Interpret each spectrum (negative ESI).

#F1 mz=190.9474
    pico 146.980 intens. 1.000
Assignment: Likely inorganic or metal-containing ion. Estimated probability 0.65. Collision energy 35.

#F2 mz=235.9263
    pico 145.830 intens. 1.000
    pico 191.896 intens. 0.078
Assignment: Likely inorganic or metal-containing ion. A better scan would help confirm this. Estimated probability 0.78. Collision energy 35.

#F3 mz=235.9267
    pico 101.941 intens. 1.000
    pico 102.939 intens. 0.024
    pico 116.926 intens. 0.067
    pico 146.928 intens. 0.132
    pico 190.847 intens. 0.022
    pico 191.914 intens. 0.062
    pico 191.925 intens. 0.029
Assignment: Likely inorganic or metal-containing ion. Estimated probability 0.80. Collision energy 35.

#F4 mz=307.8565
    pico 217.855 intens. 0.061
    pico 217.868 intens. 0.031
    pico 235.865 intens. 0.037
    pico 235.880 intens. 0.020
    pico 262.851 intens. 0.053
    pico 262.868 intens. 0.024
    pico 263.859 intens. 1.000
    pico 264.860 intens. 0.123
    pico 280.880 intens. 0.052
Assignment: Likely inorganic or metal-containing ion. Estimated probability 0.65. Collision energy 35.

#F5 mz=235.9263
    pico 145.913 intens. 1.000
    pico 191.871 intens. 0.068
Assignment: Likely inorganic or metal-containing ion. A better scan would help confirm this. Estimated probability 0.77. Collision energy 35.

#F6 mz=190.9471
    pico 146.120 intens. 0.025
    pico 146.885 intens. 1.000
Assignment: Likely inorganic or metal-containing ion. Estimated probability 0.65. Collision energy 35.

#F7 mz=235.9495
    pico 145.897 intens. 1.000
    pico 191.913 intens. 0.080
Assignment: Likely inorganic or metal-containing ion. Estimated probability 0.65. Collision energy 35.

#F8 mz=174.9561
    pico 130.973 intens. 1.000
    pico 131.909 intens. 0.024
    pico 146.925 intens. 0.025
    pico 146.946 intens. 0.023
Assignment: Likely inorganic or metal-containing ion. A better scan would help confirm this. Estimated probability 0.78. Collision energy 35.
